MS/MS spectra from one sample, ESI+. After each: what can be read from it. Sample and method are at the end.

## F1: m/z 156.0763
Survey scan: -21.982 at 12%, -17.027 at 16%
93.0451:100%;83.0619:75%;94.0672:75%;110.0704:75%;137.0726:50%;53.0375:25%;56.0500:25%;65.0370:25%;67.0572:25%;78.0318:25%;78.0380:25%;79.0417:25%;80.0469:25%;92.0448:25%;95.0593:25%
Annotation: [M+H]+ of C6H9N3O2; a weak lead is histidine, NC(Cc1c[nH]cn1)C(=O)O or something close to it. RT 3.7 min.
Possible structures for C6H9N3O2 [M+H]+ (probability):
- histidine, NC(Cc1c[nH]cn1)C(=O)O 36%
- NC(Cc1cn2n1C2)C(=O)O 3%
- something else 61%
Peaks:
- 53.0375 C4H5+
- 56.0500 C3H6N+
- 65.0370 C5H5+ (loss of CH5N3O2)
- 93.0451 C5H5N2+ (loss of CH5NO2)
- 95.0593 C5H7N2+ (loss of CH3NO2)
- 110.0704 C5H8N3+ (loss of CH2O2)

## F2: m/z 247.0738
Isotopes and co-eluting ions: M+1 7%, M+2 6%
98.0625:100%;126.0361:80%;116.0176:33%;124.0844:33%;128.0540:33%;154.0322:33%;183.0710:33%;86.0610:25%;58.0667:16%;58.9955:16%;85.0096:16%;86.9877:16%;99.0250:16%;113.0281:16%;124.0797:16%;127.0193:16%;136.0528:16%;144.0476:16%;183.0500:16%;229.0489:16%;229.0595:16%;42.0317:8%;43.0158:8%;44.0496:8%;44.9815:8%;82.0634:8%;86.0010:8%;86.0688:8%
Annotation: Low-mass fragments fit 86.0610 C4H8NO+, 44.0496 C2H6N+. No confident formula. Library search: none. RT 3.7 min.

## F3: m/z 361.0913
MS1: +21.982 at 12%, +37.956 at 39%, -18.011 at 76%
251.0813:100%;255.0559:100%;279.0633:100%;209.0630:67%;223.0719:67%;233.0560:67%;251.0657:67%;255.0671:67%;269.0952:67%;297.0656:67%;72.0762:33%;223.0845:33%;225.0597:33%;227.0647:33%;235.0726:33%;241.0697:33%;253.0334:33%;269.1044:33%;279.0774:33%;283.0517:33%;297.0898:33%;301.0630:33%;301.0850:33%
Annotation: Ion formula probably C18H17O8+. Another ion of the same compound would help confirm this. Much of the strong signal is not assigned to this ion. RT 3.7 min.

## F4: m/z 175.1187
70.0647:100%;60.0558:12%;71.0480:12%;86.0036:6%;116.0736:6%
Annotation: [M+H]+ of C6H14N4O2; a weak lead is Arginine, NC(N)=NCCCC(N)C(=O)O or something close to it. RT 3.7 min.
Possible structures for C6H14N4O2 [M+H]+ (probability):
- Arginine, NC(N)=NCCCC(N)C(=O)O 44%
- something else 56%
Peaks:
- 70.0647 C4H8N+

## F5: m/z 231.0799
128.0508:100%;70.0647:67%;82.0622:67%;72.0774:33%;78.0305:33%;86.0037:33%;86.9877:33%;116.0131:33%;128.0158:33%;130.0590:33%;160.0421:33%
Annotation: Ion formula probably C9H15N2O3S+. Another ion of the same compound would help confirm this. RT 3.7 min.
Peaks:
- 70.0647 C4H8N+
- 128.0158 C5H6NOS+
- 128.0508 C9H6N+
- 160.0421 C6H10NO2S+ (loss of C3H5NO)

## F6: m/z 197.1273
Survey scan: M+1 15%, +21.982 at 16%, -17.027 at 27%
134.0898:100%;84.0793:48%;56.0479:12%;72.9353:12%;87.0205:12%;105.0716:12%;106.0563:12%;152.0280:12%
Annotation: Composition C10H17N2O2+; not identified further. A better scan would help confirm this. Much of the strong signal is not assigned to this ion. RT 3.7 min.

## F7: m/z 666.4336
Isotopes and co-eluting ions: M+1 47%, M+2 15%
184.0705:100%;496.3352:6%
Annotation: Composition C33H65NO10P+; not identified further. A better scan would help confirm this. RT 3.7 min.

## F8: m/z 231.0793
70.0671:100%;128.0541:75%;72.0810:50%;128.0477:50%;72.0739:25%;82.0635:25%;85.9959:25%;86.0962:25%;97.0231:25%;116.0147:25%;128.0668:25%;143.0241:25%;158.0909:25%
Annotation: Ion formula probably C9H15N2O3S+. Another ion of the same compound would help confirm this. RT 3.8 min.

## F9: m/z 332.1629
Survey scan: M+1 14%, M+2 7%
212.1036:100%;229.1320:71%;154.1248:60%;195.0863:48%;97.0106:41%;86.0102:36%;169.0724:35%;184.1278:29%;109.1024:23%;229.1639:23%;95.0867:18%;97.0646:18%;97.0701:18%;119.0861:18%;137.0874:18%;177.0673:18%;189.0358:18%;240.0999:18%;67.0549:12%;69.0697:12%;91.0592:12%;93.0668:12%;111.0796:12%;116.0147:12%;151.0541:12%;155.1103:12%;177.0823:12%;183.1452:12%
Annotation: Low-mass fragments fit 119.0861 C9H11+, 109.1024 C8H13+, 95.0867 C7H11+, 69.0697 C5H9+, 67.0549 C5H7+. No confident formula. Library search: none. RT 3.8 min.

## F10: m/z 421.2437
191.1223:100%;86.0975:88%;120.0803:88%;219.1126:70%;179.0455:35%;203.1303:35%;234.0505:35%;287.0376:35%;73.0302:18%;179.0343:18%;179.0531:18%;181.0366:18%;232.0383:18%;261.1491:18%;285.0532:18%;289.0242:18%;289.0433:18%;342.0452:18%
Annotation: Ion formula probably C21H33N4O5+. The spectrum may be mixed. RT 3.8 min.
Peaks:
- 86.0975 C5H12N+
- 120.0803 C8H10N+
- 179.0455 C8H7N2O3+
- 219.1126 C12H15N2O2+
- 234.0505 C10H8N3O4+
- 261.1491 C16H21O3+

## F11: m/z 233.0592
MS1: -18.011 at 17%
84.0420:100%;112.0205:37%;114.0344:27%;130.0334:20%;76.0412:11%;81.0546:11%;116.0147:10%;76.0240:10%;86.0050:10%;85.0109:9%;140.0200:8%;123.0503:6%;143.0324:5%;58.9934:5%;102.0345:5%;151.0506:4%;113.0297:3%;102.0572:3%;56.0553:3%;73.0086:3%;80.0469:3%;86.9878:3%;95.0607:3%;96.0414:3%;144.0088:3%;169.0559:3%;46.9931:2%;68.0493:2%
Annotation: Composition C8H13N2O4S+; not identified further. RT 3.8 min.

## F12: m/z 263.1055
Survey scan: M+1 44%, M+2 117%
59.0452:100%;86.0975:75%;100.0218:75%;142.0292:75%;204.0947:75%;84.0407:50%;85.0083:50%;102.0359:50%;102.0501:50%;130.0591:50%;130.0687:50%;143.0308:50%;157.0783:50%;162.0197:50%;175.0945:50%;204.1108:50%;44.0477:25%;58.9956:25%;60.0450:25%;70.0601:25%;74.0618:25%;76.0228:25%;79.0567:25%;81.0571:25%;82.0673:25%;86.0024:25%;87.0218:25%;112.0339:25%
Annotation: Low-mass fragments fit 86.0975 C5H12N+, 60.0450 C2H6NO+. No confident formula. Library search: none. RT 3.8 min.

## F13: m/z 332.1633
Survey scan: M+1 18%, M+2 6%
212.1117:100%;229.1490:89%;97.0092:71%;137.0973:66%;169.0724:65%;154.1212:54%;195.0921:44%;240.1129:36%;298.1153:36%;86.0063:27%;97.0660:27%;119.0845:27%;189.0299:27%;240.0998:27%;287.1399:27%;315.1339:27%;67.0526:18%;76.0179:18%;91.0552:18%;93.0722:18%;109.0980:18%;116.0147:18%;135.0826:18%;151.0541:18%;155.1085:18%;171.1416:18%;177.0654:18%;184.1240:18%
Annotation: Tentative formulas, best first: C14H26N3O4S+ 0.67. The first would be C14H25N3O4S as [M+H]+. If C14H26N3O4S+: fragments: 315.1339 C14H23N2O4S+, 287.1399 C13H23N2O3S+, 212.1117 C11H18NOS+, 195.0921 C13H11N2+, 177.0654 C9H9N2O2+, 154.1212 C9H16NO+, 137.0973 C9H13O+, 119.0845 C9H11+, 97.0660 C6H9O+, 97.0092 C5H5S+, 91.0552 C7H7+, 86.0063 C3H4NS+. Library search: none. RT 3.8 min.

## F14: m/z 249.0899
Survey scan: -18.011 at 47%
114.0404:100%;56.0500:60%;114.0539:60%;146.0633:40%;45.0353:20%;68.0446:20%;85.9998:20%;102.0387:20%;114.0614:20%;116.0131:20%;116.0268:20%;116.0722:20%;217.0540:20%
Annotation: Ion formula probably C9H17N2O4S+. A better scan would help confirm this. RT 3.8 min.
Peaks:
- 56.0500 C3H6N+
- 114.0539 C5H8NO2+
- 146.0633 C6H12NOS+

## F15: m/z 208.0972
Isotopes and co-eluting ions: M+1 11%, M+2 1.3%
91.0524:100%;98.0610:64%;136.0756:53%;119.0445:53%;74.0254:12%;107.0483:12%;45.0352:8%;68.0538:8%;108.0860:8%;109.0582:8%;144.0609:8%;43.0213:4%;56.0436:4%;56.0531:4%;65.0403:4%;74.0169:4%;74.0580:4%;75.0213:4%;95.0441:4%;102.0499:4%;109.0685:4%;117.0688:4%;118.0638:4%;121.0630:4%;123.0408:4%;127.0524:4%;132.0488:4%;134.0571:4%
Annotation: Composition C11H14NO3+; not identified further. Much of the strong signal is not assigned to this ion. RT 3.8 min.

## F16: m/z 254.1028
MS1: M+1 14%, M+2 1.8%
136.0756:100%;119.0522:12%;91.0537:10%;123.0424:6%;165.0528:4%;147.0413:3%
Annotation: [M+H]+ of C12H15NO5; best candidate, uncertain: N-Lactoyl-tyrosine (N-Lac-Tyr), CC(O)C(=O)NC(Cc1ccc(O)cc1)C(=O)O. Class: Carboxylic acids and derivatives. RT 3.8 min.
Possible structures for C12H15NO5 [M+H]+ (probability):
- N-Lactoyl-tyrosine (N-Lac-Tyr), CC(O)C(=O)NC(Cc1ccc(O)cc1)C(=O)O 67%
- something else 33%
Peaks:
- 91.0537 C7H7+
- 136.0756 C8H10NO+

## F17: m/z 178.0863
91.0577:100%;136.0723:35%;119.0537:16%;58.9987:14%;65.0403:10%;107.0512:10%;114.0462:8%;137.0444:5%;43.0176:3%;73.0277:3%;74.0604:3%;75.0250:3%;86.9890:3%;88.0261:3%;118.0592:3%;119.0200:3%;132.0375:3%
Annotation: Composition C10H12NO2+; not identified further. A better scan would help confirm this. Much of the strong signal is not assigned to this ion. RT 3.8 min.

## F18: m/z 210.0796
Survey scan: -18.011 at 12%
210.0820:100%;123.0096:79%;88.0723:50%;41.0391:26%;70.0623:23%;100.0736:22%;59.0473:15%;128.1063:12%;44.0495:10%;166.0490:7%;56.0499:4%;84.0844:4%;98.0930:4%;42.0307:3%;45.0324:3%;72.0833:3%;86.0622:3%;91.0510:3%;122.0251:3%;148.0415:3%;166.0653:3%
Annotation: Low-mass fragments fit 56.0499 C3H6N+, 44.0495 C2H6N+, 41.0391 C3H5+. No confident formula. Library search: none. RT 3.8 min.

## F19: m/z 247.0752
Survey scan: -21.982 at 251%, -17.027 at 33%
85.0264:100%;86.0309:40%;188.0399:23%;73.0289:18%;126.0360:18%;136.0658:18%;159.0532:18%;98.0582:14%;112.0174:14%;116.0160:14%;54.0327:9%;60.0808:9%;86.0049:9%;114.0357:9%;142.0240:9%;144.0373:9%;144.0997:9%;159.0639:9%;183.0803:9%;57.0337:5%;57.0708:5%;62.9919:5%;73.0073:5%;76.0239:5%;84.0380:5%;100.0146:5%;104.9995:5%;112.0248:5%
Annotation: Low-mass fragments fit 73.0289 C3H5O2+, 60.0808 C3H10N+, 54.0327 C3H4N+. No confident formula. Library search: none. RT 3.8 min.

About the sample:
Source: Homo sapiens
Mass spectrometer: ABI Sciex 6600 TripleTOF
Study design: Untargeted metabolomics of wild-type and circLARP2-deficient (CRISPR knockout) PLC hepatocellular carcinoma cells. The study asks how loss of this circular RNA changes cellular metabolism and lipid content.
Run details: material: Cultured cells; strain: PLC/PRF/5 (PLC) hepatocellular carcinoma cell line; genotype: circLARP2 knockout; chromatography: HILIC; ACQUITY UPLC BEH Amide (100 x 2.1mm,1.7um)
Data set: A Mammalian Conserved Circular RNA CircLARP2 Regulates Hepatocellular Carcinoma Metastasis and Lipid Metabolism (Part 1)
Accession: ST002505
